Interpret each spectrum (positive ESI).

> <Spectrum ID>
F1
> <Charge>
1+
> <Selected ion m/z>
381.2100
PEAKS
381.2111; 100 <precursor>
86.0965; 80 <C5H12N+>
72.0810; 47 <C4H10N+>
120.0806; 36 <C8H10N+>
70.0654; 33 <C4H8N+>
189.0872; 27 <C7H13N2O4+>
217.0817; 23 <C8H13N2O5+>
129.1021; 23 <C6H13N2O+>
84.0444; 22 <C4H6NO+>
166.0863; 20 <C9H12NO2+>
84.0808; 19 <C5H10N+>
74.0603; 19 <C3H8NO+>
171.0764; 17 <C7H11N2O3+>
278.1831; 17 <C13H25N3NaO2+>
Call: Ion C16H30N4NaO5+, likely [M+Na]+ of C16H30N4O5; structure open. This ion alone may not settle the call. Estimated probability 0.73. tR 1.4 min.

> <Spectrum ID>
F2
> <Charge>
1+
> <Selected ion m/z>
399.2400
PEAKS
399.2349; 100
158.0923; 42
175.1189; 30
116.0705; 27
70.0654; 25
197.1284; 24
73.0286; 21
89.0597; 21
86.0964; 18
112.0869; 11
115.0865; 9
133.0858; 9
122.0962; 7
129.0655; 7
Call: Small ions: 158.0923 C6H12N3O2+, 129.0655 C5H9N2O2+, 122.0962 C8H12N+, 116.0705 C5H10NO2+, 115.0865 C5H11N2O+, 112.0869 C5H10N3+, 89.0597 C4H9O2+, 86.0964 C5H12N+, 73.0286 C3H5O2+, 70.0654 C4H8N+. Possible markers: 89.0597 (polyethylene glycol unit), 86.0964 (leucine or isoleucine immonium), 70.0654 (proline immonium). No formula scored well. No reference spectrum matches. tR 0.7 min.

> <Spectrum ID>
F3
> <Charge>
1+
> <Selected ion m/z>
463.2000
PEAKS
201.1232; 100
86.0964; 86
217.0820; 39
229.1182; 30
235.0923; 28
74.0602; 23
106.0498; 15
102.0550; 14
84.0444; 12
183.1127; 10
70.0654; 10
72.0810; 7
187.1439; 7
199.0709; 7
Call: Small ions: 106.0498 C3H8NO3+, 102.0550 C4H8NO2+, 86.0964 C5H12N+, 84.0444 C4H6NO+, 74.0602 C3H8NO+, 72.0810 C4H10N+, 70.0654 C4H8N+. Possible markers: 86.0964 (leucine or isoleucine immonium). No formula scored well. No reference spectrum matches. tR 0.5 min.

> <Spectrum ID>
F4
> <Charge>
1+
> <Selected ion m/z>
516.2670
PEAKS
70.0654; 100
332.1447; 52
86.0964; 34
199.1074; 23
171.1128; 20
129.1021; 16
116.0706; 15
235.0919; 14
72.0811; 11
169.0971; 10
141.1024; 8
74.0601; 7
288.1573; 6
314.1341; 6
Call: Small ions: 141.1024 C7H13N2O+, 116.0706 C5H10NO2+, 86.0964 C5H12N+, 74.0601 C3H8NO+, 72.0811 C4H10N+, 70.0654 C4H8N+. Possible markers: 86.0964 (leucine or isoleucine immonium), 70.0654 (proline immonium). No formula scored well. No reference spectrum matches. tR 0.6 min.

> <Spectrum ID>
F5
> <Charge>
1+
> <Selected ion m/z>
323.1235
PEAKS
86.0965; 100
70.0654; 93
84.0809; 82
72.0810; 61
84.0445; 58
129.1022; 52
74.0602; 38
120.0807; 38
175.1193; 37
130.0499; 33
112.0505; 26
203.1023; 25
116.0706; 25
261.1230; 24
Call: Candidate ion formulas, none certain: C15H19N2O6+, score 0.52. The first would be C15H18N2O6 as [M+H]+. If C15H19N2O6+: peaks explained: 261.1230 C14H17N2O3+, 203.1023 C8H15N2O4+, 130.0499 C5H8NO3+, 129.1022 C6H13N2O+, 120.0807 C8H10N+, 116.0706 C5H10NO2+, 86.0965 C5H12N+, 84.0809 C5H10N+, 84.0445 C4H6NO+, 74.0602 C3H8NO+, 72.0810 C4H10N+, 70.0654 C4H8N+. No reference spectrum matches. tR 0.4 min.

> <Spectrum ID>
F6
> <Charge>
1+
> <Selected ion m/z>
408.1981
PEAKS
86.0965; 100 <C5H12N+>
229.1183; 97 <C10H17N2O4+>
212.0917; 77 <C10H14NO4+>
120.0807; 69 <C8H10N+>
166.0863; 49 <C9H12NO2+>
288.1547; 47 <C12H22N3O5+>
72.0810; 46 <C4H10N+>
70.0654; 36 <C4H8N+>
246.1453; 35 <C10H20N3O4+>
187.1078; 33 <C8H15N2O3+>
183.1127; 33 <C9H15N2O2+>
116.0706; 31 <C5H10NO2+>
136.0753; 30 <C8H10NO+>
271.1282; 28 <C12H19N2O5+>
Call: Ion C16H30N3O9+, likely [M+H]+ of C16H29N3O9; structure open. Estimated probability 0.75. tR 0.9 min.

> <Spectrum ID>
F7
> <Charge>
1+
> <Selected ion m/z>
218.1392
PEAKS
120.0808; 100 <C8H10N+>
190.9530; 88
172.9421; 84
86.0965; 81 <C5H12N+>
175.1190; 34
87.0440; 34 <C4H7O2+>
72.0809; 26 <C4H10N+>
132.1018; 25 <C6H14NO2+>
70.0654; 25 <C4H8N+>
60.0448; 23 <C2H6NO+>
195.9586; 19
154.9317; 18
84.0808; 16 <C5H10N+>
173.1285; 16
Call: Tentative composition C10H20NO4+. Estimated probability 0.83. tR 0.7 min.

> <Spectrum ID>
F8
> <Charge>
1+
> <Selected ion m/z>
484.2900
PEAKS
72.0810; 100 <C4H10N+>
484.2875; 99 <precursor>
175.1189; 46 <C6H15N4O2+>
70.0654; 27 <C4H8N+>
158.0926; 24 <C6H12N3O2+>
116.0705; 23 <C5H10NO2+>
86.0964; 19 <C5H12N+>
142.0975; 17 <C6H12N3O+>
257.1602; 15 <C11H21N4O3+>
257.1240; 14 <C10H17N4O4+>
183.1129; 14 <C9H15N2O2+>
187.1076; 9 <C8H15N2O3+>
115.0863; 9 <C5H11N2O+>
186.0873; 9 <C7H12N3O3+>
Call: Ion C21H38N7O6+, likely [M+H]+ of C21H37N7O6; structure open. Estimated probability 0.87. tR 1.3 min.
Possible structures for C21H37N7O6 [M+H]+ (probability): CC(C)C(NC(=O)C1CCC(=O)N1)C(=O)NC(C(=O)NC(CCCNC(=N)N)C(=O)O)C(C)C (in silico): 0.14; something else: 0.86

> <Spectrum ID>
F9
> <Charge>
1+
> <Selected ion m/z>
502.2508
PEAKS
187.1076; 100 <C8H15N2O3+>
70.0654; 80 <C4H8N+>
86.0965; 54 <C5H12N+>
173.1284; 42 <C8H17N2O2+>
302.1337; 20 <C12H20N3O6+>
72.0810; 18 <C4H10N+>
201.1233; 16 <C9H17N2O3+>
185.0918; 14 <C8H13N2O3+>
203.1027; 12 <C8H15N2O4+>
213.0870; 11 <C9H13N2O4+>
129.1021; 9 <C6H13N2O+>
116.0707; 8 <C5H10NO2+>
258.1084; 7 <C10H16N3O5+>
84.0808; 6 <C5H10N+>
Call: Ion C21H36N5O9+, likely [M+H]+ of C21H35N5O9; structure open. Estimated probability 0.80. tR 1.3 min.

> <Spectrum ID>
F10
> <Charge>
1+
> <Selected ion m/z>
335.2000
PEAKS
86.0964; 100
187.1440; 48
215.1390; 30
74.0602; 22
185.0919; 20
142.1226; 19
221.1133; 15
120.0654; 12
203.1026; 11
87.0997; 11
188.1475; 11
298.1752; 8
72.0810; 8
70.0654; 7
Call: Tentatively Thr-Thr-Ile, CCC(C)C(NC(=O)C(NC(=O)C(N)C(C)O)C(C)O)C(=O)O or a related isomer (C14H27N3O6, [M+H]+). What was isolated is the M+1 isotope of that ion. Estimated probability 0.51. tR 0.5 min.

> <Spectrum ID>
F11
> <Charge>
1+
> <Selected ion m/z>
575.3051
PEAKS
86.0964; 100 <C5H12N+>
185.1284; 100 <C9H17N2O2+>
72.0810; 85 <C4H10N+>
157.1335; 80 <C8H17N2O+>
284.1960; 40 <C14H26N3O3+>
70.0653; 27 <C4H8N+>
171.1129; 24 <C8H15N2O2+>
221.0772; 22
286.1389; 17 <C12H20N3O5+>
187.0715; 16 <C7H11N2O4+>
143.1179; 15 <C7H15N2O+>
239.1741; 13 <C11H21N5O+•>
129.1023; 13 <C6H13N2O+>
201.1237; 12 <C9H17N2O3+>
Call: Tentative composition C24H43N6O10+. This scan alone may not settle the call. Estimated probability 0.52. tR 1.4 min.

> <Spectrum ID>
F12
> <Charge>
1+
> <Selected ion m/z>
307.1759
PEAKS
174.0873; 100 <C6H12N3O3+>
128.0818; 38 <C5H10N3O+>
186.0873; 31 <C7H12N3O3+>
86.0964; 16 <C5H12N+>
86.0601; 15 <C4H8NO+>
72.0810; 13 <C4H10N+>
70.0654; 11 <C4H8N+>
261.9720; 10
82.0651; 10 <C5H8N+>
105.0698; 9 <C8H9+>
122.0965; 7 <C8H12N+>
129.1021; 5 <C6H13N2O+>
87.0441; 4 <C4H7O2+>
104.0528; 4
Call: Tentative composition C15H23N4O3+. Estimated probability 0.81. tR 0.7 min.

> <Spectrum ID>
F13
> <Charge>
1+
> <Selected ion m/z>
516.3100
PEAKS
516.3146; 100 <precursor>
70.0654; 80 <C4H8N+>
86.0964; 64 <C5H12N+>
72.0810; 59 <C4H10N+>
175.1190; 57 <C6H15N4O2+>
215.1391; 47 <C10H19N2O3+>
116.0705; 34 <C5H10NO2+>
129.1021; 23 <C6H13N2O+>
158.0924; 19 <C6H12N3O2+>
142.0973; 18 <C6H12N3O+>
257.1604; 17 <C11H21N4O3+>
332.1451; 17 <C13H22N3O7+>
243.1333; 14 <C11H19N2O4+>
229.1544; 13 <C11H21N2O3+>
Call: Ion C22H42N7O7+, likely [M+H]+ of C22H41N7O7; structure open. This scan alone may not settle the call. Estimated probability 0.72. tR 0.5 min.

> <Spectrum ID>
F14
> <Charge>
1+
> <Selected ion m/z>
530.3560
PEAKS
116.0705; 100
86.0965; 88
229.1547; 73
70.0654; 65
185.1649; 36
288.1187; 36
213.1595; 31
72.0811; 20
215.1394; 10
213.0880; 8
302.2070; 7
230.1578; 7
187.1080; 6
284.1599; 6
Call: Small ions: 116.0705 C5H10NO2+, 86.0965 C5H12N+, 72.0811 C4H10N+, 70.0654 C4H8N+. Possible markers: 86.0965 (leucine or isoleucine immonium), 70.0654 (proline immonium). No formula scored well. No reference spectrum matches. tR 0.8 min.

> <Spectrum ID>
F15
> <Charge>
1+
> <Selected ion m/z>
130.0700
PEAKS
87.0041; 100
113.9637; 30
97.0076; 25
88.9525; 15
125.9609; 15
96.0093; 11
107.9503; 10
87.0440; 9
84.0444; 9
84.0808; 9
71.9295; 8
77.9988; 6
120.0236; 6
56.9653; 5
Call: Small ions: 84.0808 C5H10N+. No formula scored well. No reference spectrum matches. tR 0.8 min.

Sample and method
Source given for the study: environmental samples
Acquired on: Q Exactive
Preparation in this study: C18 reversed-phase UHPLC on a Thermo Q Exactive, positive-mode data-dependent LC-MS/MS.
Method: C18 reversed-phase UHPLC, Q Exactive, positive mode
Title: EMP 500 Metabolomics
Repository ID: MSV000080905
